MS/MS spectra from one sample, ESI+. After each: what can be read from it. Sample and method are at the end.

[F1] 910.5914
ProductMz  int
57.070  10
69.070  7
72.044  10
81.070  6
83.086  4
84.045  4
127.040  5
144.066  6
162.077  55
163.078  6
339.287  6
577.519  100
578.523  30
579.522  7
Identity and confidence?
By mass alone: 144.066 C6H10NO3+, 81.070 C6H9+, 72.044 C3H6NO+, 69.070 C5H9+, 57.070 C4H9+. Elutes at 18.1 min.

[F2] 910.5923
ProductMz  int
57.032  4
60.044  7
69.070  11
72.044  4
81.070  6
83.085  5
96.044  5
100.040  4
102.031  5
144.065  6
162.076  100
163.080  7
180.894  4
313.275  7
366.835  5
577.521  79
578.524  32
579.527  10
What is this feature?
By mass alone: 162.076 C6H12NO4+, 144.065 C6H10NO3+, 83.085 C6H11+, 81.070 C6H9+, 69.070 C5H9+, 60.044 C2H6NO+. Elutes at 18.1 min.

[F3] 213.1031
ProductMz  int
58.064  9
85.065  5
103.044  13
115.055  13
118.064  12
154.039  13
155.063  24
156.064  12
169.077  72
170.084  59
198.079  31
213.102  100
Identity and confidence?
Likely Harmine, COc1ccc2c(c1)[nH]c1c(C)nccc12 (C13H12N2O, [M+H]+). Class: Harmala alkaloids. Elutes at 18.1 min.
Fragment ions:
  58.064 C3H8N+
  85.065 C5H9O+
  169.077 C11H9N2+
  170.084 C11H10N2+•
  198.079 C12H10N2O+•
  213.102 precursor
Ranked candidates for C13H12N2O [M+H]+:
  0.84 Harmine, COc1ccc2c(c1)[nH]c1c(C)nccc12
  0.16 other

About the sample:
Organism or sample type: Pseudomonas aeruginosa
Acquired on: timsTOF Pro
Material: bacterial cell pellet
Strain: isolate ESP027
Time: grown to OD600 about 2
Medium: LB medium
Method: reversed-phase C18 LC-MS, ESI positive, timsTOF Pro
Extract: methanol
Project: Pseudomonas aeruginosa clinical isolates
